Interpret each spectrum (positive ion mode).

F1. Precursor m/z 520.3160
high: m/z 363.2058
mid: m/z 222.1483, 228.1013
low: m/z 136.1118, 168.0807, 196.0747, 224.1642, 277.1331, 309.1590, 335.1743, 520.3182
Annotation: Formula candidates: C31H42N3O4+ (96% of fragment height). RT = 7.5 min

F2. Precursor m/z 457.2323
high: m/z 160.0753 [C10H10NO+], 281.1277 [C17H17N2O2+ (C8H16O4 lost)], 311.1741 [C19H23N2O2+ (C6H10O4 lost)], 333.1225 [C17H19NO6+•], 365.1488, 457.2324 [C25H33N2O6+ precursor]
mid: m/z 122.0599 [C7H8NO+], 279.1123 [C17H15N2O2+ (C8H18O4 lost)], 279.1485 [C18H19N2O+ (C7H14O5 lost)], 305.1274 [C16H19NO5+•], 337.1536 [C20H21N2O3+ (C5H12O3 lost)], 351.1331, 383.1593 [C21H23N2O5+ (C4H10O lost)], 413.2055 [C23H29N2O5+ (C2H4O lost)]
Annotation: Likely formula C25H32N2O6 ([M+H]+, ion C25H33N2O6+). RT = 7.6 min

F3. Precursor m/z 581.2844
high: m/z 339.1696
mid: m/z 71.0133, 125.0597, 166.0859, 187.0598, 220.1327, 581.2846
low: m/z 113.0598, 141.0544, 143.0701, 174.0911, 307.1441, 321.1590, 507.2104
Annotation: Low-mass fragments fit 113.0598 C6H9O2+, 71.0133 C3H3O2+. RT = 8.0 min

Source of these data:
Species: Catharanthus roseus
Acquired on: Orbitrap Fusion
Material: stem
Setting: botanical garden, adult live plants
Project: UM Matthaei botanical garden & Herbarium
